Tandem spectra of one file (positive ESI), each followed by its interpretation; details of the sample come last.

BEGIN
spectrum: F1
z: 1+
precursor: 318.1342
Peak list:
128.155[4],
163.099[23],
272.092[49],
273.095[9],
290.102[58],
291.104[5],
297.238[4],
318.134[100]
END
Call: Ion C17H20NO5+, likely [M+H]+ of C17H19NO5; structure open. Estimated probability 0.87. Retention time: 57 s.
Assigned peaks: 163.099 C10H13NO+•; 272.092 C15H14NO4+; 290.102 C15H16NO5+; 318.134 precursor

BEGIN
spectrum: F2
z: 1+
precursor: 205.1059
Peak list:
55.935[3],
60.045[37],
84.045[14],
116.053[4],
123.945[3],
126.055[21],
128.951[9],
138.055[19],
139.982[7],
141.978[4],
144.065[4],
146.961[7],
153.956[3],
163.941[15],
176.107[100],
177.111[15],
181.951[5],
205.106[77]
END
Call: Ion formula probably C12H14NO2+. The selected precursor is its M+1 isotope peak. Estimated probability 0.57. Retention time: 57 s.

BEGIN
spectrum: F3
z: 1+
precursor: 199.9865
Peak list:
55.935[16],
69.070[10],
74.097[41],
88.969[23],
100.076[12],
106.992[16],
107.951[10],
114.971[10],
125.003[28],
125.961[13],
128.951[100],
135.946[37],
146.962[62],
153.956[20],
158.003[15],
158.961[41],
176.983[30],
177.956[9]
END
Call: Likely inorganic or metal-containing ion. Estimated probability 0.80. Retention time: 61 s.

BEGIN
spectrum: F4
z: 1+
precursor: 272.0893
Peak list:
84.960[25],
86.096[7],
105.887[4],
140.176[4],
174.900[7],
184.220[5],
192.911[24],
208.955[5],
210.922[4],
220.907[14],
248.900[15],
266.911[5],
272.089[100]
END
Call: Likely inorganic or metal-containing ion. Estimated probability 0.80. Retention time: 62 s.

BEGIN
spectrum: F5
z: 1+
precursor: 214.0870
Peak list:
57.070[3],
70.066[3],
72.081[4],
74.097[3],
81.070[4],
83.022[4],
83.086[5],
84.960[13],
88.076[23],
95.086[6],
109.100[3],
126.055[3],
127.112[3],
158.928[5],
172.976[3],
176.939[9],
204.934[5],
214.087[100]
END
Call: Fragments with one fitting formula: 88.076 C4H10NO+, 81.070 C6H9+, 74.097 C4H12N+, 72.081 C4H10N+, 57.070 C4H9+. Retention time: 62 s.

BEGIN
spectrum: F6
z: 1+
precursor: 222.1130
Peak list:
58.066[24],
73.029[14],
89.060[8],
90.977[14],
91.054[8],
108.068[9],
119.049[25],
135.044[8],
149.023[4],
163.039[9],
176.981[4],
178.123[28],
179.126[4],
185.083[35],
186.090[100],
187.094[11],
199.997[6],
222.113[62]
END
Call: Ion formula probably C12H16NO3+. Estimated probability 0.84. Retention time: 65 s.
Assigned peaks: 58.066 C3H8N+; 73.029 C3H5O2+; 91.054 C7H7+; 119.049 C8H7O+; 135.044 C8H7O2+; 163.039 C9H7O3+; 178.123 C11H16NO+; 185.083 C12H11NO+•; 186.090 C12H12NO+; 222.113 precursor
Candidates for C12H16NO3 [M]+, with the chance of each: C[N+](C)(C)CC(=O)c1ccc(C(=O)O)cc1 (in silico), p=0.12; C[N+](C)(C)C(C(=O)O)C(=O)c1ccccc1 (in silico), p=0.08; not listed, p=0.80

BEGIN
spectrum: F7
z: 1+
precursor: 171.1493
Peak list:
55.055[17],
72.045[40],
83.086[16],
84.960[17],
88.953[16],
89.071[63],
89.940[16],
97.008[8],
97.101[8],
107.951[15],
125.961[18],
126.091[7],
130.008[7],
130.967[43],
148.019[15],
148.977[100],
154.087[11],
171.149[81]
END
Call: Ion formula probably C9H19N2O+. Some main peaks are unassigned, so the spectrum may be mixed. Retention time: 66 s.

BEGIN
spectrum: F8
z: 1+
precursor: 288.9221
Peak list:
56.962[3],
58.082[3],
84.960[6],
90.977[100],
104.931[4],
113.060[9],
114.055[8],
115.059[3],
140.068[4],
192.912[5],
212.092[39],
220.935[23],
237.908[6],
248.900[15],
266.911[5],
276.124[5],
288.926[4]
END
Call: Likely inorganic or metal-containing ion. Estimated probability 0.80. Retention time: 67 s.

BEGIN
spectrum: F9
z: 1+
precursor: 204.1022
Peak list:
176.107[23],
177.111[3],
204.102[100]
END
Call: Ion formula probably C12H14NO2+. Estimated probability 0.87. Retention time: 67 s.
Assigned peaks: 176.107 C11H14NO+; 204.102 precursor

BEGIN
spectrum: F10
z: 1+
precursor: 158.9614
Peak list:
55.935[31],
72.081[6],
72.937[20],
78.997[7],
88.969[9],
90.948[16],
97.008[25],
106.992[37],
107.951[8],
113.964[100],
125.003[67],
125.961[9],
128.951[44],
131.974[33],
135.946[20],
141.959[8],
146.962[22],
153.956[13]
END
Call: Likely inorganic or metal-containing ion. Estimated probability 0.80. Retention time: 68 s.

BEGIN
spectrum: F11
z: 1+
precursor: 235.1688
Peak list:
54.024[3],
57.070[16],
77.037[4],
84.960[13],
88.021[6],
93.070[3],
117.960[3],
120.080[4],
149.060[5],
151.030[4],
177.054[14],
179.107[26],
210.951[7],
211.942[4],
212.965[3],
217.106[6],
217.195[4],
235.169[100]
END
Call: Losses from the precursor: C4H8 to 179.107. Fragments with one fitting formula: 93.070 C7H9+, 57.070 C4H9+. Retention time: 68 s.

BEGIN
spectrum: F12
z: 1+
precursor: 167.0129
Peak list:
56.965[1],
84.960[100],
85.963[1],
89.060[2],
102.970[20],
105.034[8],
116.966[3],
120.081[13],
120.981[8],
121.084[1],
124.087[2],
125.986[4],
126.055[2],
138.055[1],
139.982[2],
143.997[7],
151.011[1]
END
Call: Likely inorganic or metal-containing ion. Estimated probability 0.80. Retention time: 68 s.

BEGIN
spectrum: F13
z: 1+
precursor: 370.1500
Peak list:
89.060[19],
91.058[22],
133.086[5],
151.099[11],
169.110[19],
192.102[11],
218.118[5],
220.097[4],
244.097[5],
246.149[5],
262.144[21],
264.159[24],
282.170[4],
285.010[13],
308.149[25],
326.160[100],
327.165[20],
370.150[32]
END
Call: Losses from the precursor: CO2 to 326.160. Fragments with one fitting formula: 89.060 C4H9O2+. Formula candidates: C17H24NO8+ (score 0.25, explains 80%). Retention time: 69 s.

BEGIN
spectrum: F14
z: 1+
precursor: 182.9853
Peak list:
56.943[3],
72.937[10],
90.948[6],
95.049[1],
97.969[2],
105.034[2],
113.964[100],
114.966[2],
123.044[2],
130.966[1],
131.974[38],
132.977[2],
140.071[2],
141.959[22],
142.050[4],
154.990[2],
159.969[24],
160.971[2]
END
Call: Likely inorganic or metal-containing ion. Estimated probability 0.80. Retention time: 69 s.

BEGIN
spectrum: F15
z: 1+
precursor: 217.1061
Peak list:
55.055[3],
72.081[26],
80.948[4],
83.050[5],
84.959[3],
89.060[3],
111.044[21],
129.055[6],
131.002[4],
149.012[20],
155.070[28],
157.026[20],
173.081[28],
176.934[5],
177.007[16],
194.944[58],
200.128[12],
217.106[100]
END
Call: Ion formula probably C10H17O5+. A better scan would help confirm this. Retention time: 72 s.

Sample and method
Species: Mus musculus
Acquired on: Q Exactive
Sample metadata: strain: C57BL/6N; method: C18 UHPLC, Q Exactive, positive mode; run type: standard; material: feces
Title: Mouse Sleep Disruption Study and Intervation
